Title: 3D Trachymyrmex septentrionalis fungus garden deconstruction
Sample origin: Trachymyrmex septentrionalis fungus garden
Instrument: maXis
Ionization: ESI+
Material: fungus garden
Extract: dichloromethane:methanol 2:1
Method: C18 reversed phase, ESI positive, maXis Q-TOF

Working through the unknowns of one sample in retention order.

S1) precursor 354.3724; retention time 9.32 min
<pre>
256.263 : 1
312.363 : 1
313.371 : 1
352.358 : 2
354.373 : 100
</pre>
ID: Ion C23H48NO+, likely [M+H]+ of C23H47NO; structure open.

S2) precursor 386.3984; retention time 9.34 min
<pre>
267.270 : 2
268.297 : 3
282.315 : 71 <C19H40N+>
283.319 : 15
284.331 : 96 <C19H42N+>
285.335 : 16
300.326 : 100 <C19H42NO+ (C5H10O lost)>
301.328 : 19
302.335 : 3
338.373 : 6
368.385 : 19
369.389 : 5
386.402 : 2 <C24H52NO2+ precursor>
</pre>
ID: Ion C24H52NO2+, likely [M+H]+ of C24H51NO2; structure open.

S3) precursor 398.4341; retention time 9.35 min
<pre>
135.118 : 8
175.118 : 11
189.129 : 6
198.220 : 10
261.261 : 9
268.303 : 9
272.296 : 23 <C17H38NO+>
284.294 : 14
310.347 : 100 <C21H44N+ (C5H12O lost)>
311.350 : 33
324.328 : 7
328.357 : 31 <C21H46NO+ (C5H10 lost)>
338.380 : 8 <C23H48N+ (C3H8O lost)>
354.376 : 6 <C23H48NO+ (C3H8 lost)>
380.389 : 12
396.420 : 65
396.454 : 18
398.435 : 15 <C26H56NO+ precursor>
</pre>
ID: Ion formula probably C26H56NO+.

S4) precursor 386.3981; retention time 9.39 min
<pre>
280.307 : 3
282.315 : 91 <C19H40N+>
283.318 : 17
284.331 : 83 <C19H42N+>
285.335 : 11
296.337 : 3
298.309 : 5
300.327 : 100 <C19H42NO+ (C5H10O lost)>
301.328 : 12
302.336 : 3
338.369 : 2
341.394 : 2
368.384 : 16
369.390 : 4
386.403 : 6 <C24H52NO2+ precursor>
</pre>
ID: Ion C24H52NO2+, likely [M+H]+ of C24H51NO2; structure open.

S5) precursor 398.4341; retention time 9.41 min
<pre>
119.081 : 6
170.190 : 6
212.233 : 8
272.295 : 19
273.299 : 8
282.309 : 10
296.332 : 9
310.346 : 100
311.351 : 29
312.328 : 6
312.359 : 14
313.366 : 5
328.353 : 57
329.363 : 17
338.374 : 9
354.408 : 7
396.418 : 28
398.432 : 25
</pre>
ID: The ion is C26H56NO+. A better scan would help confirm this.

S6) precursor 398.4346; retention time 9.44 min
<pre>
109.105 : 8
119.085 : 4
170.188 : 4
212.236 : 5
244.264 : 5 <C15H34NO+>
272.291 : 8
296.332 : 7 <C20H42N+>
308.334 : 4
310.347 : 100 <C21H44N+ (C5H12O lost)>
311.349 : 17
312.362 : 8 <C21H46N+ (C5H10O lost)>
328.358 : 51 <C21H46NO+ (C5H10 lost)>
329.356 : 14
338.375 : 5
380.389 : 5
396.378 : 7
396.423 : 15
398.433 : 13 <C26H56NO+ precursor>
</pre>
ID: The ion is C26H56NO+. A better scan would help confirm this.

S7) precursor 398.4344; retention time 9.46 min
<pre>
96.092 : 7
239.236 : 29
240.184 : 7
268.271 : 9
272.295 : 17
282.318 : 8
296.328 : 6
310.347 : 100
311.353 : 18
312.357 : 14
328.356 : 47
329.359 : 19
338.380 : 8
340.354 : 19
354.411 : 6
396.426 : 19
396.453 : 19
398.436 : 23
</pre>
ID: Ion formula probably C26H56NO+.

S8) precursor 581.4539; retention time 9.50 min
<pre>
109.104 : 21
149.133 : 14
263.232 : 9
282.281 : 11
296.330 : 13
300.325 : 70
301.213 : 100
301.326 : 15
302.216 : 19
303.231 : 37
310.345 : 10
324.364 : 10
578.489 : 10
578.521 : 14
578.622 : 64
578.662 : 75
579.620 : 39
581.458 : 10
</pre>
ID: The ion is C36H62NaO4+. A better scan would help confirm this. Much of the strong signal is not assigned to this ion.

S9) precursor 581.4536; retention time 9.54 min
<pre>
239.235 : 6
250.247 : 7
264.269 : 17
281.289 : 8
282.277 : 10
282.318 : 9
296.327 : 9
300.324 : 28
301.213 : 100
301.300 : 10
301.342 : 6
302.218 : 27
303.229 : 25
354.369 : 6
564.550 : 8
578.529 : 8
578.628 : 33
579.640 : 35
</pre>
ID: The ion is C36H62NaO4+. A better scan would help confirm this.

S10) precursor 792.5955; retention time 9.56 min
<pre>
185.114 : 4 <C8H18NaO3+>
195.002 : 4
205.111 : 6 <C12H15NO2+•>
235.131 : 4 <C12H20NaO3+>
263.233 : 4
307.198 : 4
337.268 : 8
364.275 : 5
450.281 : 5
454.203 : 5 <C20H33NNaO9+>
482.298 : 4
569.446 : 5 <C33H61O7+>
708.664 : 5
792.596 : 100 <C44H83NNaO9+ precursor>
</pre>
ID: The ion is C44H83NNaO9+. Class: Sphingolipids. Another ion of the same compound would help confirm this.

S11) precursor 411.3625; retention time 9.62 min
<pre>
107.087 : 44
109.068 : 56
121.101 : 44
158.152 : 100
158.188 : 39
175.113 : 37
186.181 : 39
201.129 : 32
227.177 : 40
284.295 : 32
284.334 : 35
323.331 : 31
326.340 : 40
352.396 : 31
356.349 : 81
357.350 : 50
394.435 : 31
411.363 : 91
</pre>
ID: The ion is C29H47O+. A better scan would help confirm this.

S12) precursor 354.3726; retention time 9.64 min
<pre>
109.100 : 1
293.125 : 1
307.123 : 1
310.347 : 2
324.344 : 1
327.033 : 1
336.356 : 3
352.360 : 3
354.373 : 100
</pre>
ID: Ion formula probably C23H48NO+.

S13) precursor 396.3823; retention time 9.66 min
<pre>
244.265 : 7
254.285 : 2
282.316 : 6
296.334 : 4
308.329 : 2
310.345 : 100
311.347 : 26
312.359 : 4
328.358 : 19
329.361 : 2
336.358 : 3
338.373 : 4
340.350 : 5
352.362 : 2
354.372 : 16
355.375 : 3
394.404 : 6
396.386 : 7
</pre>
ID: Ion formula probably C25H50NO2+. A better scan would help confirm this.

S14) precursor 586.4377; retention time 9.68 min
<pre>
282.160 : 3
306.124 : 4
324.209 : 2
342.219 : 2
362.187 : 16 <C20H29NO3P+>
363.190 : 3
418.250 : 47 <C24H37NO3P+>
419.253 : 12
474.312 : 100 <C28H45NO3P+>
475.315 : 31
476.319 : 5
530.375 : 32 <C32H53NO3P+ (C4H8 lost)>
531.378 : 11
586.438 : 9 <C36H61NO3P+ precursor>
</pre>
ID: Ion C36H61NO3P+, likely [M+H]+ of C36H60NO3P; structure open. Class: Benzene and substituted derivatives.
Structure candidates for C36H60NO3P [M+H]+, most likely first: CCCCN(CCCC)P(=O)(Oc1ccc(C(C)(C)C)cc1C(C)(C)C)Oc1ccc(C(C)(C)C)cc1C(C)(C)C (in silico): 11%; CC(C)(C)c1cc(C(C)(C)C)c(OP(N)(=O)Oc2c(C(C)(C)C)cc(C(C)(C)C)cc2C(C)(C)C)c(C(C)(C)C)c1 (in silico): 3%; other: 86%

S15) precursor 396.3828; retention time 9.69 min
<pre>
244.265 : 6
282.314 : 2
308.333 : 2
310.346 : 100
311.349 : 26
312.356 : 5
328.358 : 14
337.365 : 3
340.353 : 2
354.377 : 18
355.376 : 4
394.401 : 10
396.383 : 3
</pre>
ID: Ion formula probably C25H50NO2+. A better scan would help confirm this.

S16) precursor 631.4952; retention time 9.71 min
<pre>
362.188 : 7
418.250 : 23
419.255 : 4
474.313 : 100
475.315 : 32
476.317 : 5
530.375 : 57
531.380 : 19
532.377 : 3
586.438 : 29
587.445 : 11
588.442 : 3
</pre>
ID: Ion formula probably C37H68NaO6+. A better scan would help confirm this. Much of the strong signal is not assigned to this ion.

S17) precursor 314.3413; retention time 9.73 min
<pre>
95.092 : 4
100.080 : 4
102.097 : 4
109.102 : 3
137.062 : 4
156.177 : 6
176.099 : 4
181.083 : 5
184.205 : 4
198.216 : 5
212.234 : 4
226.253 : 14 <C15H32N+ (C5H12O lost)>
244.265 : 6 <C15H34NO+ (C5H10 lost)>
254.286 : 10 <C17H36N+ (C3H8O lost)>
268.299 : 6 <C18H38N+ (C2H6O lost)>
282.316 : 100 <C19H40N+ (CH4O lost)>
283.317 : 34
314.344 : 8 <C20H44NO+ precursor>
</pre>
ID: Ion formula probably C20H44NO+. A better scan would help confirm this.

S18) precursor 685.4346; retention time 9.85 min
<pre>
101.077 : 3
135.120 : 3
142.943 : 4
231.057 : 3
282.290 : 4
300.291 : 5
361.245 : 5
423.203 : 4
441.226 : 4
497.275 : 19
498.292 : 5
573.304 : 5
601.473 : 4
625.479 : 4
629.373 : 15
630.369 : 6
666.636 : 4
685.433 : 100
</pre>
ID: The ion is C42H63NaO4P+. Another ion of the same compound would help confirm this.

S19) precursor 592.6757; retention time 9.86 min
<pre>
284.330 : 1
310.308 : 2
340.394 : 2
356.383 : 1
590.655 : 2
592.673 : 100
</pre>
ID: The ion is C41H86N+. A better scan would help confirm this.

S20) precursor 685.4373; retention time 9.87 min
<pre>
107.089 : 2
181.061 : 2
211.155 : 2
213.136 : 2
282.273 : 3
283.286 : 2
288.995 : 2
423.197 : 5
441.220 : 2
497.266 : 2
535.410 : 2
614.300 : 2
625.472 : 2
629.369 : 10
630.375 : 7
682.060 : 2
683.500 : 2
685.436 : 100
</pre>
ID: Ion formula probably C42H63NaO4P+. Another ion of the same compound would help confirm this.

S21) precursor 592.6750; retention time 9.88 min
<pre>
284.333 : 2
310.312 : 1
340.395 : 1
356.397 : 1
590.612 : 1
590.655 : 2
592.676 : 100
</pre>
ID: The ion is C41H86N+. A better scan would help confirm this.

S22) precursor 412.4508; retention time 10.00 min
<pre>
158.194 : 5
159.118 : 7
173.135 : 9
177.159 : 9
184.211 : 5
256.301 : 6 <C17H38N+>
268.299 : 8
282.315 : 99 <C19H40N+>
283.320 : 7
284.331 : 74 <C19H42N+>
285.347 : 12
300.327 : 100 <C19H42NO+>
301.333 : 8
310.345 : 13
312.364 : 14 <C21H46N+>
328.362 : 8
394.425 : 6
410.472 : 50
</pre>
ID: Ion formula probably C27H58NO+. A better scan would help confirm this.

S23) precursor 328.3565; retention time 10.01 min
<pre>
123.117 : 5 <C9H15+>
198.226 : 10
216.229 : 17
240.216 : 5
240.279 : 5
254.284 : 7 <C17H36N+ (C4H10O lost)>
255.286 : 5
282.317 : 100 <C19H40N+ (C2H6O lost)>
283.316 : 19
326.379 : 6
</pre>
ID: Ion C21H46NO+, likely [M+H]+ of C21H45NO; structure open. A better scan would help confirm this.

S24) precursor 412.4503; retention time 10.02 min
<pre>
129.151 : 3
130.160 : 3
170.195 : 5
198.225 : 4
201.164 : 4
282.314 : 60
283.319 : 15
284.332 : 47 <C19H42N+>
285.304 : 4
285.329 : 12
300.326 : 100 <C19H42NO+>
301.335 : 17
310.348 : 17 <C21H44N+>
312.362 : 7 <C21H46N+>
328.352 : 5
394.447 : 3
410.469 : 43
412.450 : 9 <C27H58NO+ precursor>
</pre>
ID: Ion formula probably C27H58NO+. A better scan would help confirm this.

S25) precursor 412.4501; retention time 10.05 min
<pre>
156.173 : 7
240.264 : 5
282.261 : 6
282.315 : 66 <C19H40N+>
283.318 : 15
284.329 : 38
285.341 : 10
286.337 : 4
300.326 : 100 <C19H42NO+>
301.329 : 12
310.341 : 15
311.345 : 4
312.366 : 9
328.360 : 10 <C21H46NO+ (C6H12 lost)>
368.393 : 4
396.407 : 4
410.475 : 22
412.451 : 13 <C27H58NO+ precursor>
</pre>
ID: Ion formula probably C27H58NO+. A better scan would help confirm this.
